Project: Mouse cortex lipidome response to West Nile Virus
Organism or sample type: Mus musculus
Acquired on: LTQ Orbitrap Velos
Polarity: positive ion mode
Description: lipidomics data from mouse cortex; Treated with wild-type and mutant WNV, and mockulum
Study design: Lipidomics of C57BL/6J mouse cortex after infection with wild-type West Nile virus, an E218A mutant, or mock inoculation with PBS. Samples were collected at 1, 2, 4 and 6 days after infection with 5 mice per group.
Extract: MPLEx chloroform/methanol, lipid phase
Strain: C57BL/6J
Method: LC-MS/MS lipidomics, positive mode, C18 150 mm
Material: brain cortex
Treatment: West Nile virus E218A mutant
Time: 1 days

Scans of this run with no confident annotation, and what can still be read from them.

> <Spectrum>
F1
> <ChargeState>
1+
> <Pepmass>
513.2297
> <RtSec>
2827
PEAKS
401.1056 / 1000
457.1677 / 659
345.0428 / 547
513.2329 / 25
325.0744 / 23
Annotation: Mass differences fit C4H8 to 457.1677. Formula candidates: C23H38NaO11+ 0.18. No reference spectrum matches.

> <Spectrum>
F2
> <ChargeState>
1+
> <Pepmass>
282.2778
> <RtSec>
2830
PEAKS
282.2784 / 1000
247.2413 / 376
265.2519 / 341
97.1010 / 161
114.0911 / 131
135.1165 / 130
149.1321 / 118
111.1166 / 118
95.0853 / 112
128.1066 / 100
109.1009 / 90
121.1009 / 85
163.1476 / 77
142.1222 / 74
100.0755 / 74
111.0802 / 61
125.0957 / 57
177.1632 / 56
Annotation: Tentatively the lipid FA 18:1 amide (C18H35NO, [M+H]+).
Fragment ions: 95.0853 C7H11+; 97.1010 C7H13+; 100.0755 C5H10NO+; 109.1009 C8H13+; 111.0802 C7H11O+; 111.1166 C8H15+; 114.0911 C6H12NO+; 121.1009 C9H13+; 125.0957 C8H13O+; 128.1066 C7H14NO+; 135.1165 C10H15+; 142.1222 C8H16NO+; 149.1321 C11H17+; 247.2413 C18H31+ (loss of H2O + NH3); 265.2519 C18H33O+ (loss of NH3); 282.2784 C18H36NO+ (precursor)

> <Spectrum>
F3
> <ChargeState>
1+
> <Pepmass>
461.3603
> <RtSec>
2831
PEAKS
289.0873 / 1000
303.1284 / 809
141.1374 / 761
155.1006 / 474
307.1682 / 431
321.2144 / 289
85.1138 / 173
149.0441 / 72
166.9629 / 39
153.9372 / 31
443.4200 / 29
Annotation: Best ion formula, uncertain: C29H49O4+. Another ion of the same compound would help confirm this. Some main peaks are unassigned, so the spectrum may be mixed.

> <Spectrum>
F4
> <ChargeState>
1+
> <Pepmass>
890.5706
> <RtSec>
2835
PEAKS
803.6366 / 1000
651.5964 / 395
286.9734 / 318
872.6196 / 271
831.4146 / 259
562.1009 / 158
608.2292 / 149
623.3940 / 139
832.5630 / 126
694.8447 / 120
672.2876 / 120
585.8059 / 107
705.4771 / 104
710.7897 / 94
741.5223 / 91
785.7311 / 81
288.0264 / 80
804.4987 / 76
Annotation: Best ion formula, uncertain: C46H85NO13P+. Another ion of the same compound would help confirm this. Some main peaks are unassigned, so the spectrum may be mixed.

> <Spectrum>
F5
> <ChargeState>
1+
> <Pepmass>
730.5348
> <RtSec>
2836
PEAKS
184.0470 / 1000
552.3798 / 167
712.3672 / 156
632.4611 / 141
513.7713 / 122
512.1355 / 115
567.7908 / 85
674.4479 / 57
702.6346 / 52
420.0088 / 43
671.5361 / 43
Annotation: Best ion formula, uncertain: C40H77NO8P+.

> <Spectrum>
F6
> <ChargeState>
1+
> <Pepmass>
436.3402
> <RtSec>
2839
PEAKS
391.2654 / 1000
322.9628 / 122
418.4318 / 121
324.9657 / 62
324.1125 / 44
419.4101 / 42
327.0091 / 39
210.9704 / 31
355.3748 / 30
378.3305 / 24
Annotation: Best ion formula, uncertain: C26H46NO4+. This scan alone may not settle the call. Some main peaks are unassigned, so the spectrum may be mixed.

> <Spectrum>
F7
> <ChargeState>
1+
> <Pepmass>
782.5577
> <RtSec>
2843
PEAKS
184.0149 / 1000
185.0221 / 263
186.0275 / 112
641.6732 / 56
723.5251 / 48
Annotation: Best ion formula, uncertain: C44H79NO8P+. What was isolated is the M+2 isotope of that ion.

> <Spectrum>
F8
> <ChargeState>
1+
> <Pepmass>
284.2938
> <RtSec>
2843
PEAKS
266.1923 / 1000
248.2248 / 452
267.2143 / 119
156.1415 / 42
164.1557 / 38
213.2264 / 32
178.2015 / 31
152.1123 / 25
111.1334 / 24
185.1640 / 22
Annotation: Best ion formula, uncertain: C18H38NO+.

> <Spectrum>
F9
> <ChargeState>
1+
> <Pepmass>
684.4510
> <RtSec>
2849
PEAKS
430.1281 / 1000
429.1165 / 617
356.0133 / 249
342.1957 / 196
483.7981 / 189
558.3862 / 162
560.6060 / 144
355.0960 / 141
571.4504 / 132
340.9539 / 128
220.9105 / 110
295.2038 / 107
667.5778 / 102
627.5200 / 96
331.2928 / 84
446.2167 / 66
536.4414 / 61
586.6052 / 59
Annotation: Likely siloxane background ion. This scan alone may not settle the call.

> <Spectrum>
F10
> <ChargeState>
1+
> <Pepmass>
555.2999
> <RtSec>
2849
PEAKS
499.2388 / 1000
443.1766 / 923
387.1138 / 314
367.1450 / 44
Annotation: C36H44O3P+; most likely C36H43O3P as [M+H]+. No structure assigned. Class: Benzene and substituted derivatives.
Fragment ions: 367.1450 C22H24O3P+; 387.1138 C24H20O3P+; 443.1766 C28H28O3P+; 499.2388 C32H36O3P+ (loss of C4H8)

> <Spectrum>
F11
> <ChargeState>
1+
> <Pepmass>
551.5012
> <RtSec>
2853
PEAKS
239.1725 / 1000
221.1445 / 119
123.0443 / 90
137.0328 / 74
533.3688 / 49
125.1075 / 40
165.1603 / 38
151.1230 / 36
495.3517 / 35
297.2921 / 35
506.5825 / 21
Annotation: Ion formula C35H67O4+; adduct and structure open. This scan alone may not settle the call.

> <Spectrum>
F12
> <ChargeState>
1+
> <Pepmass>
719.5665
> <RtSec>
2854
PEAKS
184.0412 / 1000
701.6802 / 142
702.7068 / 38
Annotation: Best ion formula, uncertain: C39H80N2O7P+. This scan alone may not settle the call.

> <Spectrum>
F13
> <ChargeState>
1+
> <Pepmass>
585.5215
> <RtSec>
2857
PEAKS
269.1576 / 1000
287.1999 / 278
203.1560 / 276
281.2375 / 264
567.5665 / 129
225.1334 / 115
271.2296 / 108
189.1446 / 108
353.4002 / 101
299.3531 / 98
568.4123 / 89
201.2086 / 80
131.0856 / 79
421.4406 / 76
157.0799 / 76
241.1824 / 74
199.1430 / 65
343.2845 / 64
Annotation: Best ion formula, uncertain: C39H69O3+. This scan alone may not settle the call. Some main peaks are unassigned, so the spectrum may be mixed.

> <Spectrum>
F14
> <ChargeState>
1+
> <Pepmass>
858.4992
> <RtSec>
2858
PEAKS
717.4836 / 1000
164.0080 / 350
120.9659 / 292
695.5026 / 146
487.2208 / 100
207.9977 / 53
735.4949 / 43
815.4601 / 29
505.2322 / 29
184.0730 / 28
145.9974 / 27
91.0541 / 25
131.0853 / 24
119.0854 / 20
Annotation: Likely the lipid PE 44:12 (C49H74NO8P, [M+Na]+).
Fragment ions: 164.0080 C2H8NNaO4P+; 207.9977 C3H8NNaO6P+; 487.2208 C25H37NaO6P+; 717.4836 C47H66NaO4+

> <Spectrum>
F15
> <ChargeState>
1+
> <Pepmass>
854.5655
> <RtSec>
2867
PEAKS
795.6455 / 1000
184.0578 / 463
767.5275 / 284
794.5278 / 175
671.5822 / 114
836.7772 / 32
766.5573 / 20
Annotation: Best ion formula, uncertain: C50H81NO8P+. This scan alone may not settle the call.

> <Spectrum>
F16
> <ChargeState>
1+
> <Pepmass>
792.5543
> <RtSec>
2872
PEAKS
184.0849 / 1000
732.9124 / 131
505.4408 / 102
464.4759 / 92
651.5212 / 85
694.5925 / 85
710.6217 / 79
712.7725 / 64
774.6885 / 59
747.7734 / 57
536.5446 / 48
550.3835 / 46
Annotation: Best ion formula, uncertain: C45H79NO8P+. This scan alone may not settle the call.
Fragment ions: 505.4408 C36H57O+; 550.3835 C28H57NO7P+

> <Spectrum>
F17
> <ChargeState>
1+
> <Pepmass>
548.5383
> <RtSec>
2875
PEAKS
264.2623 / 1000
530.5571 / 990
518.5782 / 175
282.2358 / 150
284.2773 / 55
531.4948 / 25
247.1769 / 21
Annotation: Ion formula C36H70NO2+; adduct and structure open. This scan alone may not settle the call. Some main peaks are unassigned, so the spectrum may be mixed.

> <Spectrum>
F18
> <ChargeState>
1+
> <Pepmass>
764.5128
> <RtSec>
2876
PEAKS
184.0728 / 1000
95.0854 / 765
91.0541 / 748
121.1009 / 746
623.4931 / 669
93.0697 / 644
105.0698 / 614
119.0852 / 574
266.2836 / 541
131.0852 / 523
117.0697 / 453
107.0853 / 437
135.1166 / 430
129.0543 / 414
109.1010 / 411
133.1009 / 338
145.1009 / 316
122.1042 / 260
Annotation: By mass alone: 145.1009 C11H13+, 135.1166 C10H15+, 133.1009 C10H13+, 131.0852 C10H11+, 129.0543 C6H9O3+, 121.1009 C9H13+, 119.0852 C9H11+, 117.0697 C9H9+, 109.1010 C8H13+, 107.0853 C8H11+, 105.0698 C8H9+, 95.0854 C7H11+, 93.0697 C7H9+, 91.0541 C7H7+. No confident formula. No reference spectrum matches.

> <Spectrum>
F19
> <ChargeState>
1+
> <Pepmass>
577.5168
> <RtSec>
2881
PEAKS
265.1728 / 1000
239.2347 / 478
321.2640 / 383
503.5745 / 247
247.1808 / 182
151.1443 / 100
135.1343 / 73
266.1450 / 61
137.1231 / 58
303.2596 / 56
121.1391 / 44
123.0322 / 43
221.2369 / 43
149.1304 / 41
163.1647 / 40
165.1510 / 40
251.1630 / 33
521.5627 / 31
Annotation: Ion formula C37H69O4+; adduct and structure open. This scan alone may not settle the call.

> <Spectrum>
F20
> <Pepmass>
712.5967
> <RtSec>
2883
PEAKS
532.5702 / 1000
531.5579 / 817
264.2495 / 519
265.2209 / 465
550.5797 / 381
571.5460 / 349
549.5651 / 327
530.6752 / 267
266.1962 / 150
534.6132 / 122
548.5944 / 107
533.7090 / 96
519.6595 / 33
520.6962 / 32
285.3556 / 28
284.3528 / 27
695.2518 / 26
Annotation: Best ion formula, uncertain: C42H80NO7+. What was isolated is the M+2 isotope of that ion.

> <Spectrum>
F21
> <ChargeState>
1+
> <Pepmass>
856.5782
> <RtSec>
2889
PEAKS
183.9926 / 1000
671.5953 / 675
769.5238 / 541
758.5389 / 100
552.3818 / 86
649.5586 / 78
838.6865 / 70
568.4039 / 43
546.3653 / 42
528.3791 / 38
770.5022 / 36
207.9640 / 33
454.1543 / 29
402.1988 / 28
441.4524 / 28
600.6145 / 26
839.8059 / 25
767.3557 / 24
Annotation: Ion formula C50H83NO8P+; adduct and structure open. This scan alone may not settle the call.

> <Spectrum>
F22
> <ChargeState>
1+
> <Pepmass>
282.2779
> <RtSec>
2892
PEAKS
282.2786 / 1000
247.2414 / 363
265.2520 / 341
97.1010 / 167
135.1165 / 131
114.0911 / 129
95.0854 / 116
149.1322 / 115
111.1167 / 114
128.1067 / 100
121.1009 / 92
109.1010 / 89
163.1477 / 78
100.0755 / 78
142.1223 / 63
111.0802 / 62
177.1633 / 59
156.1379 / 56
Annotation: Tentatively the lipid FA 18:1 amide (C18H35NO, [M+H]+).
Fragment ions: 95.0854 C7H11+; 97.1010 C7H13+; 100.0755 C5H10NO+; 109.1010 C8H13+; 111.0802 C7H11O+; 111.1167 C8H15+; 114.0911 C6H12NO+; 121.1009 C9H13+; 128.1067 C7H14NO+; 135.1165 C10H15+; 142.1223 C8H16NO+; 149.1322 C11H17+; 156.1379 C9H18NO+; 247.2414 C18H31+ (loss of H2O + NH3); 265.2520 C18H33O+ (loss of NH3); 282.2786 C18H36NO+ (precursor)

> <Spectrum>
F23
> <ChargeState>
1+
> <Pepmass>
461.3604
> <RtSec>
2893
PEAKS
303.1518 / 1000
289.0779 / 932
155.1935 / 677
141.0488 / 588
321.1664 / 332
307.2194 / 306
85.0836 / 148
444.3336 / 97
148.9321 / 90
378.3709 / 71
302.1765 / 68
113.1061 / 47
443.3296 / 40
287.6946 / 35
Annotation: Ion formula C29H49O4+; adduct and structure open. This scan alone may not settle the call. Some main peaks are unassigned, so the spectrum may be mixed.

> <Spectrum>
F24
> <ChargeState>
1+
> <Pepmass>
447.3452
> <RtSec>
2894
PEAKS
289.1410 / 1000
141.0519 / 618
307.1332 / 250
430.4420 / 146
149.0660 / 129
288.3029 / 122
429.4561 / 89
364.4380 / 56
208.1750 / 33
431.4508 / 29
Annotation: Best ion formula, uncertain: C28H47O4+. This scan alone may not settle the call. Some main peaks are unassigned, so the spectrum may be mixed.

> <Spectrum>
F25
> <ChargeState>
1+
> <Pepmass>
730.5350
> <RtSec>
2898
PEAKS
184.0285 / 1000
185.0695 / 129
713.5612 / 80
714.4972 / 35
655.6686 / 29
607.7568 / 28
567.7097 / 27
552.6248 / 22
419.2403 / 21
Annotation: Best ion formula, uncertain: C40H77NO8P+.
Fragment ions: 184.0285 C8H9O3P+•
